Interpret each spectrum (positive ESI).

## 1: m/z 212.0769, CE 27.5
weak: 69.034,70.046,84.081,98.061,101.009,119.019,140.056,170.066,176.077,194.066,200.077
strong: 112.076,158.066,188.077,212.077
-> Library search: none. Formula: undetermined. Losses from the precursor: C2H2O to 170.066.

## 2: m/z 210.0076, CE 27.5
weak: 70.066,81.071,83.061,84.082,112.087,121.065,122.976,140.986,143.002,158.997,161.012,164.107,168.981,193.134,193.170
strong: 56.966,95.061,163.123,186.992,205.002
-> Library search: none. Formula: undetermined.

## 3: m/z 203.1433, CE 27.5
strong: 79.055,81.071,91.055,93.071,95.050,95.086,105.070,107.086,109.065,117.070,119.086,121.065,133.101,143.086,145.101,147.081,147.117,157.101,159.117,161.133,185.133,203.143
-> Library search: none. Formula: undetermined. Losses from the precursor: H2O to 185.133, C2H2O to 161.133, C2H6O to 157.101, C4H8 to 147.081. Small ions: 161.133 C12H17+, 159.117 C12H15+, 157.101 C12H13+, 147.117 C11H15+, 145.101 C11H13+, 143.086 C11H11+, 133.101 C10H13+, 121.065 C8H9O+, 119.086 C9H11+, 117.070 C9H9+, 109.065 C7H9O+, 107.086 C8H11+, 105.070 C8H9+, 95.086 C7H11+, 95.050 C6H7O+, 93.071 C7H9+, 91.055 C7H7+, 81.071 C6H9+, 79.055 C6H7+.

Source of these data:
Organism listed for the study: Lycium chinense
Instrument: Q Exactive
Data set: Reference metabolome of Lycium chinense, several tissues, redundant spectra removed
